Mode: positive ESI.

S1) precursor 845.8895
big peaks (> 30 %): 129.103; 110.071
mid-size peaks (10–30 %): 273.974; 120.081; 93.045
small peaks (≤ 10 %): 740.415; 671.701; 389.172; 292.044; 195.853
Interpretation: Small ions: 129.103 C6H13N2O+, 120.081 C8H10N+, 110.071 C5H8N3+. Commonly read as 120.081 (phenylalanine immonium), 110.071 (histidine immonium), though other structures fit. The spectrum may be mixed. Elutes at 15.4 min. Energy setting: 50.

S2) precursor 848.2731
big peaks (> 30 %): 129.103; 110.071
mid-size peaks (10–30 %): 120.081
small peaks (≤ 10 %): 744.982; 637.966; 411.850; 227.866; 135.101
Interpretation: Small ions: 129.103 C6H13N2O+, 120.081 C8H10N+, 110.071 C5H8N3+. Commonly read as 120.081 (phenylalanine immonium), 110.071 (histidine immonium), though other structures fit. The spectrum may be mixed. Elutes at 15.4 min. Energy setting: 50.

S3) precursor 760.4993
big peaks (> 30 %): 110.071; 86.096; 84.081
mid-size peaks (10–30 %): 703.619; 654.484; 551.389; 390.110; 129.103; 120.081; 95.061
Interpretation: Small ions: 129.103 C6H13N2O+, 120.081 C8H10N+, 110.071 C5H8N3+, 95.061 C5H7N2+, 86.096 C5H12N+, 84.081 C5H10N+. Commonly read as 120.081 (phenylalanine immonium), 110.071 (histidine immonium), 86.096 (leucine or isoleucine immonium), though other structures fit. The spectrum may be mixed. Elutes at 15.5 min. Energy setting: 50.

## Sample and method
Source: Homo sapiens (uninfected)
Instrument: Thermo Orbitrap Exploris 240
Material: red blood cells
Treatment: vehicle (DMSO)
Time: 8 h
Health: uninfected
This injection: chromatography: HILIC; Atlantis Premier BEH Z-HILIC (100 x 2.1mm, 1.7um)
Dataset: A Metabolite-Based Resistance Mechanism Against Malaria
